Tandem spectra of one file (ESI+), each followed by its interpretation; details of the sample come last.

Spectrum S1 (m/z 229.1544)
strong (>30%): 116.0702 [C5H10NO2+]
medium (5-30%): 212.0895 173.0664 163.0479 146.0593 138.0916 [C8H12NO+] 123.0675 [C7H9NO+•] 121.0817 117.0755 116.1053 110.0736 98.0736 91.0547 [C7H7+] 86.0979
Call: C11H21N2O3+; most likely C11H20N2O3 as [M+H]+. No structure assigned. (p = 0.77). Retention time: 0.7 min.

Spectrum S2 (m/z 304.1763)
strong (>30%): 245.1285 [C14H17N2O2+] 217.1336 [C13H17N2O+] 200.1060 [C13H14NO+]
medium (5-30%): 304.1769 [C15H22N5O2+ precursor] 246.1313 218.1369 188.0716 175.0862 [C10H11N2O+] 172.1111 [C12H14N+] 154.0717 [C5H8N5O+] 144.0803 [C10H10N+] 120.0809 [C8H10N+] 98.0617 91.0543 [C7H7+]
Call: Likely N=C(N)NCCCC1NC(=O)C(Cc2ccccc2)NC1=O or a close isomer (C15H21N5O2, [M+H]+). (p = 0.77). Retention time: 0.8 min.
Possible structures for C15H21N5O2 [M+H]+ (probability): N=C(N)NCCCC1NC(=O)C(Cc2ccccc2)NC1=O, p=77%; none of these, p=23%

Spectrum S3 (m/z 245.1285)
strong (>30%): 182.0962 [C13H12N+] 156.0802 [C11H10N+] 129.0697 [C10H9+]
medium (5-30%): 184.1098 183.0986 171.0901 170.0951 167.0727 [C12H9N+•] 158.0596 [C10H8NO+] 157.0825 143.0726 [C10H9N+•] 130.0658 [C9H8N+] 128.0615 115.0535 [C9H7+]
Call: C14H17N2O2+; most likely C14H16N2O2 as [M+H]+. No structure assigned. (p = 0.75). Retention time: 0.9 min.

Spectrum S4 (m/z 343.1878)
strong (>30%): 343.1860 [C17H23N6O2+ precursor] 284.1401 [C16H18N3O2+] 155.0817 [C7H11N2O2+] 153.0666 [C7H9N2O2+] 130.0652 [C9H8N+]
medium (5-30%): 326.1674 285.1410 256.1427 170.0613 157.0793 156.0807 [C11H10N+] 132.0795 125.0714 [C6H9N2O+] 113.0713 [C5H9N2O+]
Call: [M+H]+ of C17H22N6O2; a weak lead is NC(N)=NCCCC1NC(=O)C(Cc2c[nH]c3ccccc23)NC1=O or something close to it. (p = 0.52). Retention time: 0.9 min.
Possible structures for C17H22N6O2 [M+H]+ (probability): NC(N)=NCCCC1NC(=O)C(Cc2c[nH]c3ccccc23)NC1=O, p=52%; none of these, p=48%

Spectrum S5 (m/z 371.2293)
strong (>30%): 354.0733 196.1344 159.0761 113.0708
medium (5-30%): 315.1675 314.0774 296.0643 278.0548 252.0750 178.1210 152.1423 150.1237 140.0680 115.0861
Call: Losses from the precursor: C4H8 to 315.1675. Low-mass fragments fit 159.0761 C6H11N2O3+, 150.1237 C5H16N3O2+, 115.0861 C5H11N2O+, 113.0708 C5H9N2O+. Retention time: 1.0 min.

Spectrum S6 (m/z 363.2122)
strong (>30%): 200.1272 [C10H18NO3+]
medium (5-30%): 309.1807 [C16H25N2O4+] 307.1642 218.1374 201.1323 186.1107 182.1171 [C10H16NO2+] 166.1242 164.1068 [C10H14NO+] 150.0916 [C9H12NO+]
weak (<5%): 325.1818 219.1425 128.1067 [C7H14NO+] 97.0318
Call: Tentative composition C16H31N2O7+. (p = 0.70). Retention time: 1.0 min.
Possible structures for C16H30N2O7 [M+H]+ (probability): CC(C)C(NC(=O)C(NCC1(O)OCCC(O)C1O)C(C)C)C(=O)O (in silico), p=17%; none of these, p=83%

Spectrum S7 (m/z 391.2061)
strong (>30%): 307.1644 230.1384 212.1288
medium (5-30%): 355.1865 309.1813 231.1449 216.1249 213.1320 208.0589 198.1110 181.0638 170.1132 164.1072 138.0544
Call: Losses from the precursor: 2 H2O to 355.1865. Low-mass fragments fit 164.1072 C10H14NO+, 138.0544 C7H8NO2+. Retention time: 1.0 min.

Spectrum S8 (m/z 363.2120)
strong (>30%): 200.1276 [C10H18NO3+] 186.1112
medium (5-30%): 325.1765 309.1807 [C16H25N2O4+] 308.1659 307.1642 241.1553 [C12H21N2O3+] 223.1534 [C10H23O5+] 218.1381 [C10H20NO4+] 201.1331 182.1197 164.1086 152.1050 150.0948
Call: Tentative composition C16H31N2O7+. This scan alone may not settle the call. (p = 0.69). Retention time: 1.0 min.
Possible structures for C16H30N2O7 [M+H]+ (probability): CC(C)C(NC(=O)C(NCC1(O)OCCC(O)C1O)C(C)C)C(=O)O (in silico), p=11%; none of these, p=89%

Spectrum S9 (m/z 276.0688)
strong (>30%): 276.0688 [C14H14NO3S+ precursor]
medium (5-30%): 258.0570 232.0792 [C13H14NOS+] 217.0182 [C11H7NO2S+•] 216.0116 [C11H6NO2S+] 190.0310 [C10H8NOS+] 149.0050 [C8H5OS+]
weak (<5%): 259.0634 199.0990 191.0394 189.0237 177.0003 [C9H5O2S+] 150.0095 137.0061 [C7H5OS+]
Call: C14H14NO3S+; most likely C14H13NO3S as [M+H]+. No structure assigned. (p = 0.81). Retention time: 1.0 min.

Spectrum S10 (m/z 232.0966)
strong (>30%): 186.0909 [C12H12NO+] 159.0803 [C11H11O+] 158.0595 [C10H8NO+] 144.0556 141.0710 131.0479 128.0629 [C10H8+•] 115.0543 [C9H7+] 103.0541 [C8H7+]
medium (5-30%): 184.0735 170.0574 145.0622 144.0784 130.0657 [C9H8N+]
Call: Tentative composition C13H14NO3+. (p = 0.86). Retention time: 1.2 min.
Possible structures for C13H13NO3 [M+H]+ (probability): O=C(O)C1=NCCCC1=Cc1ccc(O)cc1, p=6%; O=C1OC(c2ccc(O)cc2)C2=C1NCCC2, p=4%; none of these, p=90%

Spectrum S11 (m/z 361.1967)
strong (>30%): 200.1273 [C10H18NO3+]
medium (5-30%): 307.1642 [C16H23N2O4+] 218.1388 [C10H20NO4+] 212.0916 [C10H14NO4+] 201.1315 182.1179 [C10H16NO2+] 164.1067 [C10H14NO+]
weak (<5%): 326.1795 325.1751 187.1217 166.1216 135.0795 114.0550 105.0360
Call: Tentative composition C16H29N2O7+. (p = 0.88). Retention time: 1.2 min.

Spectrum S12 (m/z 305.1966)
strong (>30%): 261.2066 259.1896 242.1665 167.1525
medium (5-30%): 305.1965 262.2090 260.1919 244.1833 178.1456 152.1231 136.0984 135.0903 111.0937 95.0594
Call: Tentative composition C16H25N4O2+. Retention time: 1.2 min.

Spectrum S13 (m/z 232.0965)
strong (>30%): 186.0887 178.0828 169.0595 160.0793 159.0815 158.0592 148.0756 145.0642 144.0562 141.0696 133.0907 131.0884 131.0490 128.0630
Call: Tentative composition C13H14NO3+. Retention time: 1.3 min.

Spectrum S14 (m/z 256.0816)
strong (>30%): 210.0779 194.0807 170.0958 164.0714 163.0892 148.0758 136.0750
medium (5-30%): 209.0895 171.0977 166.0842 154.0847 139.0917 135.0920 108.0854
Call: Low-mass fragments fit 135.0920 C8H11N2+. Retention time: 1.4 min.

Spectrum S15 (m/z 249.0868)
strong (>30%): 213.0660 [C12H9N2O2+] 187.0857 [C11H11N2O+] 185.0715 [C11H9N2O+] 159.0914 [C10H11N2+] 157.0750 [C10H9N2+] 131.0607 [C8H7N2+]
medium (5-30%): 186.0723 158.0799 156.0670 142.0617 132.0786 130.0642 [C9H8N+] 118.0627 104.0494 [C7H6N+]
Call: C12H13N2O4+; most likely C12H12N2O4 as [M+H]+. No structure assigned. (p = 0.75). Retention time: 1.6 min.
Possible structures for C12H12N2O4 [M+H]+ (probability): Nc1cc(N)c(C=CC(=O)O)cc1C=CC(=O)O, p=10%; none of these, p=90%

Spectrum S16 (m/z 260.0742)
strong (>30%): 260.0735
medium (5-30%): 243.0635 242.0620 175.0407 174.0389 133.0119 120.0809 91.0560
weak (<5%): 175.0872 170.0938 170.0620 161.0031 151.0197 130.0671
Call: Tentative composition C14H14NO2S+. This scan alone may not settle the call. Retention time: 1.7 min.

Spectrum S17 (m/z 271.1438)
strong (>30%): 227.1539 [C15H19N2+] 210.1281 [C15H16N+] 184.1110 [C13H14N+] 182.0961 [C13H12N+] 169.0885 [C12H11N+•]
medium (5-30%): 228.1589 211.1328 198.1270 [C14H16N+] 185.1142 181.0881 [C13H11N+•] 178.0877 170.0895 168.0813 [C12H10N+] 152.0724
Call: Tentative composition C16H19N2O2+. Another ion of the same compound would help confirm this. (p = 0.85). Retention time: 1.7 min.

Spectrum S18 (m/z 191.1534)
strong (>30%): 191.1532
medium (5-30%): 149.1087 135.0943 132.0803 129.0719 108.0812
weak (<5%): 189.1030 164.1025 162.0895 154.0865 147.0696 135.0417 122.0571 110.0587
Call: Losses from the precursor: C3H9N to 132.0803. Low-mass fragments fit 132.0803 C9H10N+, 108.0812 C7H10N+. Retention time: 2.0 min.

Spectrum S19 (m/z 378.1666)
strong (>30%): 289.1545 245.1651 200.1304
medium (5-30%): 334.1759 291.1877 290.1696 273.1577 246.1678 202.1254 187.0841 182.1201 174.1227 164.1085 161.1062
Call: Formula candidates: C18H24N3O6+ (score 0.09, explains 51%). Retention time: 2.1 min.

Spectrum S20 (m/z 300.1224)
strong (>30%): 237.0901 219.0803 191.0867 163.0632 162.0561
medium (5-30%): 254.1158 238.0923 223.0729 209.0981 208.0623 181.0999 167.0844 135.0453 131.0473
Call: Tentative composition C17H18NO4+. This spectrum alone may not be enough to confirm it. Retention time: 2.2 min.

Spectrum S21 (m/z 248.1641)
strong (>30%): 248.1639 [C15H22NO2+ precursor]
medium (5-30%): 192.1025 [C11H14NO2+] 162.0885 150.0556 [C8H8NO2+] 147.1034 [C10H13N+•]
weak (<5%): 207.1251 [C12H17NO2+•] 191.0924 179.0925 165.0795 160.1107 154.0510 148.1096 146.0968 [C10H12N+] 132.0804 [C9H10N+]
Call: Composition C15H22NO2+; not identified further. (p = 0.91). Retention time: 2.2 min.

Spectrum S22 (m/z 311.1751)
strong (>30%): 267.1853 [C18H23N2+] 224.1428 [C16H18N+]
medium (5-30%): 268.1873 236.1422 225.1470 223.1351 [C16H17N+•]
weak (<5%): 250.1588 [C18H20N+] 238.1559 237.1487 208.1145 196.1110
Call: Tentative composition C19H23N2O2+. (p = 0.62). Retention time: 2.2 min.

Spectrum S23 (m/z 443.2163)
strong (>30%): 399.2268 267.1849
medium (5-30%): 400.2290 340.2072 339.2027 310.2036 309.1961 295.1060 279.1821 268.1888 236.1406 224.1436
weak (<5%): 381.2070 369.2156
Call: Losses from the precursor: CO2 to 399.2268, C6H8O6 to 267.1849. Retention time: 2.4 min.

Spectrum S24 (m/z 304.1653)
strong (>30%): 188.0704 [C11H10NO2+] 159.0933 146.0596 [C9H8NO+]
medium (5-30%): 228.1617 [C15H20N2+•] 200.1164 189.0729 170.0598 [C11H8NO+] 160.1049 147.0674 [C9H9NO+•] 144.0811 [C10H10N+] 133.0842 132.0832 130.0634 118.0657 [C8H8N+]
Call: [M+H]+ of C16H21N3O3; a weak lead is Val-trp, CC(C)C(N)C(=O)NC(Cc1c[nH]c2ccccc12)C(=O)O or something close to it. (p = 0.59). Retention time: 2.4 min.
Possible structures for C16H21N3O3 [M+H]+ (probability): Val-trp, CC(C)C(N)C(=O)NC(Cc1c[nH]c2ccccc12)C(=O)O, p=59%; 2-(2-aminopentanoylamino)-3-(1H-indol-3-yl)propanoic acid, CCCC(N)C(=O)NC(Cc1c[nH]c2ccccc12)C(=O)O, p=7%; tryptophylvaline, CC(C)C(NC(=O)C(N)Cc1c[nH]c2ccccc12)C(=O)O, p=4%; none of these, p=30%

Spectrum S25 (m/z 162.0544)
strong (>30%): 162.0560 [C9H8NO2+ precursor] 144.0442 [C9H6NO+] 116.0492 [C8H6N+]
medium (5-30%): 145.0469 117.0550 92.0507 89.0396
weak (<5%): 135.0541 131.0757 129.0551 126.0342 121.0805 100.0194 89.0700
Call: C9H8NO2+; most likely C9H7NO2 as [M+H]+. No structure assigned. This scan alone may not settle the call. (p = 0.92). Retention time: 2.4 min.
Possible structures for C9H7NO2 [M+H]+ (probability): 2,8-Quinolinediol, O=c1ccc2cccc(O)c2[nH]1, p=12%; quinoline-2,6-diol, Oc1ccc2nc(O)ccc2c1, p=4%; Quinoline-4,8-diol, Oc1ccnc2c(O)cccc12, p=4%; none of these, p=80%

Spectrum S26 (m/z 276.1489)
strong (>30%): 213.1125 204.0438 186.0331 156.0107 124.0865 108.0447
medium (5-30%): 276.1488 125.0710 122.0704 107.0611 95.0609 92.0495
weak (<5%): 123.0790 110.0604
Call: Low-mass fragments fit 125.0710 C6H9N2O+, 124.0865 C6H10N3+, 92.0495 C6H6N+. Retention time: 2.5 min.

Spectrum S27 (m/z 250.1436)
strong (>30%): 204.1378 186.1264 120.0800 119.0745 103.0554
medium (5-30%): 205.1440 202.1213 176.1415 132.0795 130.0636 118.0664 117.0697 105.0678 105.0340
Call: Composition C14H20NO3+; not identified further. Retention time: 2.5 min.

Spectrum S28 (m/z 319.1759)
strong (>30%): 256.1449 [C15H18N3O+] 230.1654 [C14H20N3+] 220.1441 [C12H18N3O+] 218.1281 [C12H16N3O+] 174.1015 [C10H12N3+]
medium (5-30%): 273.1717 [C15H21N4O+] 231.1688 230.1273 221.1496 219.1280 203.1190 202.0960 187.1091 174.0654 [C9H8N3O+]
Call: Tentative composition C16H23N4O3+. (p = 0.53). Retention time: 2.5 min.

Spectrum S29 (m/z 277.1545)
strong (>30%): 136.0757 [C8H10NO+] 107.0492 [C7H7O+]
medium (5-30%): 232.1293 204.1397 185.0795 184.0740 171.1121 [C8H15N2O2+] 156.0780 137.0769 120.0530 119.0472 114.0418 108.0491 91.0548 [C7H7+]
Call: [M+H]+ of C15H20N2O3; a weak lead is Cyclo(Tyr-Leu), CC(C)CC1NC(=O)C(Cc2ccc(O)cc2)NC1=O or something close to it. Likely class: Carboxylic acids and derivatives. (p = 0.55). Retention time: 2.6 min.
Possible structures for C15H20N2O3 [M+H]+ (probability): Cyclo(Tyr-Leu), CC(C)CC1NC(=O)C(Cc2ccc(O)cc2)NC1=O, p=55%; CCC(C)C1NC(=O)C(Cc2ccc(O)cc2)NC1=O, p=8%; none of these, p=37%

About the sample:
Organism: Mus musculus
Instrument: impact
Study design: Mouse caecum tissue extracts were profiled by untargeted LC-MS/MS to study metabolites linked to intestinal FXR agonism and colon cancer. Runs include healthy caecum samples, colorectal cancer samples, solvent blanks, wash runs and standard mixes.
Run details: material: caecum tissue; extract: methanol-water (1:1); health: healthy; method: C18 RP-UHPLC, Bruker Maxis Impact, positive ESI
Dataset: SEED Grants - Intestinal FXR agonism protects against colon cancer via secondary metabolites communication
